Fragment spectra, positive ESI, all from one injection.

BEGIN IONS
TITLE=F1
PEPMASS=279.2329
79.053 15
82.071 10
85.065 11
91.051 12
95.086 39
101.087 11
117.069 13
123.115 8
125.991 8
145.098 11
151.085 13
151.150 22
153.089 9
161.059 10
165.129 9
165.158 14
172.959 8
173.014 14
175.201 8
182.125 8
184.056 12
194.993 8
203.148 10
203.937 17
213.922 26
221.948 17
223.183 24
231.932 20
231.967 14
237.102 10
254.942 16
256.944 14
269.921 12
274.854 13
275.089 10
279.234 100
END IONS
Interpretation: Ion formula C18H31O2+; adduct and structure open. A better scan would help confirm this. Some main peaks are unassigned, so the spectrum may be mixed. tR 437 s.

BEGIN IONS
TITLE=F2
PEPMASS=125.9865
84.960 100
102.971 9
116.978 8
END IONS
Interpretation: Probably not a sample metabolite as such: calcium adduct ion, CaC3H4NO2+. tR 438 s.

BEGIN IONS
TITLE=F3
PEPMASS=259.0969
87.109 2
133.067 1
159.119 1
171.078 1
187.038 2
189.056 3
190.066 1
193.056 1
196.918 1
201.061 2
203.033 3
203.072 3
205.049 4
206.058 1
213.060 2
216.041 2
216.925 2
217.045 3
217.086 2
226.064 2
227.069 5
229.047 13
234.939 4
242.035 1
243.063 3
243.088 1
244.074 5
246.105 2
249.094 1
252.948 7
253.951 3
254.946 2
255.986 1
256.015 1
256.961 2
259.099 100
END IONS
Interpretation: Precursor loses C2H2O to 217.086. Ion formula C15H15O4+; adduct and structure open. tR 448 s.

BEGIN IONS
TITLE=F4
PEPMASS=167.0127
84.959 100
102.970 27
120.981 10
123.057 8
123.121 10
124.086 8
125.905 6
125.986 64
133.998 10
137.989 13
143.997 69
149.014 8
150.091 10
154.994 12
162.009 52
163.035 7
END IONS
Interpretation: Likely inorganic or metal-containing ion. tR 451 s.

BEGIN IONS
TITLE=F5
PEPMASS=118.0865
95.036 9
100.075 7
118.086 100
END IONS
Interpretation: Ion formula C5H12NO2+; adduct and structure open. tR 454 s.

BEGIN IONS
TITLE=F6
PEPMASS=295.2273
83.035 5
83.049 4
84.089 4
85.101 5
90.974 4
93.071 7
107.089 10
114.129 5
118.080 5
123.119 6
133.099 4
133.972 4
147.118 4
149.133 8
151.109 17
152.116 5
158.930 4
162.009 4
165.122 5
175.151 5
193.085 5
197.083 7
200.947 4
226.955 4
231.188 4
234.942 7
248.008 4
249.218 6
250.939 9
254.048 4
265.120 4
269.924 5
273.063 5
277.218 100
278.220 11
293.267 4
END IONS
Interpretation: Precursor loses H2O to 277.218. Ion formula C18H31O3+; adduct and structure open. tR 455 s.

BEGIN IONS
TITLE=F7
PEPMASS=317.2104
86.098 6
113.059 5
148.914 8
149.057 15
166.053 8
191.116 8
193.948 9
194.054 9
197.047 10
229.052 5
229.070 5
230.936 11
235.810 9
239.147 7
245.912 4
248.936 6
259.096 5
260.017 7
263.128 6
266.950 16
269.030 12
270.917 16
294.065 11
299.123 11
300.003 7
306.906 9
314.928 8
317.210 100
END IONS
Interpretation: Ion formula probably C18H30NaO3+. Another ion of the same compound would help confirm this. tR 456 s.

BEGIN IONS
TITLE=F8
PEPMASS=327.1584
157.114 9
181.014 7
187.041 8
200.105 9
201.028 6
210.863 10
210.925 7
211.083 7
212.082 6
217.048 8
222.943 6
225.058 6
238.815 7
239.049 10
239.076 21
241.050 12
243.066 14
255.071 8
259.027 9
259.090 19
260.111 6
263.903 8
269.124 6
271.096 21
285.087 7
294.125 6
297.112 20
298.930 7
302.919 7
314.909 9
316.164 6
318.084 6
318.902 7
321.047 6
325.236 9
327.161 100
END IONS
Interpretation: Precursor loses C4H8 to 271.096. Ion formula probably C20H23O4+. tR 460 s.

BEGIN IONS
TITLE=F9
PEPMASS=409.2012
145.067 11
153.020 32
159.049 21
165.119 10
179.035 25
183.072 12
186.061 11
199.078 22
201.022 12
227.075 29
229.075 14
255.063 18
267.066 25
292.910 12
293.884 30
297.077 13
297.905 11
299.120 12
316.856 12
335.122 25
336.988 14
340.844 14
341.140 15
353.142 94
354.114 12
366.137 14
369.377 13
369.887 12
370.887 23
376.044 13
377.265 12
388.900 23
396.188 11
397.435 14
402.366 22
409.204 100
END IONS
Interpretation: Precursor loses C4H8 to 353.142, C5H8 to 341.140. C25H29O5+; most likely C25H28O5 as [M+H]+. No structure assigned. Some main peaks are unassigned, so the spectrum may be mixed. tR 463 s.

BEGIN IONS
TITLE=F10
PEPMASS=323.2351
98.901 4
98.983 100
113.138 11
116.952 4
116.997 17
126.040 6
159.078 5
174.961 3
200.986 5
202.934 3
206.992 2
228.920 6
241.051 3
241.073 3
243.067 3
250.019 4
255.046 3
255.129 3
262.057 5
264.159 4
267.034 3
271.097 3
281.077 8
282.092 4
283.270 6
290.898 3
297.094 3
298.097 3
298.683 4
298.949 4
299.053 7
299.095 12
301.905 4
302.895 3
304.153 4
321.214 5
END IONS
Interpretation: C16H36O4P+; most likely C16H35O4P as [M+H]+. No structure assigned. Likely class: Organic phosphoric acids and derivatives. tR 464 s.
Chance of each structure for C16H35O4P [M+H]+: Bis(2-ethylhexyl) phosphate, CCCCC(CC)COP(=O)(O)OCC(CC)CCCC, p=0.25; other, p=0.75

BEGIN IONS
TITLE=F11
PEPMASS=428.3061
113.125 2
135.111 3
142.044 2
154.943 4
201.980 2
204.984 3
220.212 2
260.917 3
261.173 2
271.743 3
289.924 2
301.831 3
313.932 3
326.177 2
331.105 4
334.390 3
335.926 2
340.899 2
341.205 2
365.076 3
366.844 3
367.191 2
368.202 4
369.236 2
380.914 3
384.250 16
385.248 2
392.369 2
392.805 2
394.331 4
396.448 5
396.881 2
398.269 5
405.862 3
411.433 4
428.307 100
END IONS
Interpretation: Precursor loses C3H9N to 369.236. Ion formula probably C29H38N3+. A better scan would help confirm this. tR 464 s.

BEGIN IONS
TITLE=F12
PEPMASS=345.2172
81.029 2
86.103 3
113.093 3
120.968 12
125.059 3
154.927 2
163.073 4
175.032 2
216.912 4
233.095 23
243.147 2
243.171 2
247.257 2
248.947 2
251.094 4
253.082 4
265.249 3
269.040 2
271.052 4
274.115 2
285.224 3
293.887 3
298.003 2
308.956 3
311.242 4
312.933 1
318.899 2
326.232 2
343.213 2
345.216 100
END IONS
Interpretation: Ion formula C16H35NaO4P+; adduct and structure open. A better scan would help confirm this. tR 466 s.

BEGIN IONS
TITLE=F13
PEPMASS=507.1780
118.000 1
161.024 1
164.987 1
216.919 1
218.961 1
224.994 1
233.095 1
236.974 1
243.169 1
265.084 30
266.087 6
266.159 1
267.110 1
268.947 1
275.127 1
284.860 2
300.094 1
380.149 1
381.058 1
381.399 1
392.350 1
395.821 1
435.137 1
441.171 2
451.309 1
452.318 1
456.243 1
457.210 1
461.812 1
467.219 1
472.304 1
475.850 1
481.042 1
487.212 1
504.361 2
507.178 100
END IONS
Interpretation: Ion formula probably C30H28NaO6+. A better scan would help confirm this. tR 468 s.

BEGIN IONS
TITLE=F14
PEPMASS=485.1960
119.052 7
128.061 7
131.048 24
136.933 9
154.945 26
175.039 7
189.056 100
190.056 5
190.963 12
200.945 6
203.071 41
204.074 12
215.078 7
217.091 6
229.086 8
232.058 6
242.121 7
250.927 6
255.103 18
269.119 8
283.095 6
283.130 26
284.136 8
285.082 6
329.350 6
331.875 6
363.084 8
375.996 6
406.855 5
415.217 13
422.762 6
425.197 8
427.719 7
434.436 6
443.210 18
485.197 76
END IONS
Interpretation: C30H29O6+; most likely C30H28O6 as [M+H]+. No structure assigned. Likely class: Coumarins and derivatives. A better scan would help confirm this. tR 469 s.

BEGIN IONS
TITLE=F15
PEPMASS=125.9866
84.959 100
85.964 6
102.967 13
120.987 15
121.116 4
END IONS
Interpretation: Likely inorganic or metal-containing ion. tR 474 s.

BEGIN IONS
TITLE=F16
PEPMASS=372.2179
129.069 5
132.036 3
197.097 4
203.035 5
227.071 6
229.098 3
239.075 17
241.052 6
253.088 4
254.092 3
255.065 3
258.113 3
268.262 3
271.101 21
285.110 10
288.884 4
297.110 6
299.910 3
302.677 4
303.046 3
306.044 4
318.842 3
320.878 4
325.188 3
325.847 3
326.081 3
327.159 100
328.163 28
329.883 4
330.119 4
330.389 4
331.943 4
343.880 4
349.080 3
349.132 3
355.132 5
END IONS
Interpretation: Tentative formulas, best first: C22H30NO4+ (32% of fragment height). tR 480 s.

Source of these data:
Source: Citrus sinensis
MS platform: maXis 4G
Preparation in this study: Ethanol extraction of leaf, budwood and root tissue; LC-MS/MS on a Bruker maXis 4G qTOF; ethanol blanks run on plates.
Sample: extract: ethanol; setting: orchard grove; strain: Hamlin scion; health: Sick; genotype: rootstock Swingle; disease rating: 5; material: Budwood
Title: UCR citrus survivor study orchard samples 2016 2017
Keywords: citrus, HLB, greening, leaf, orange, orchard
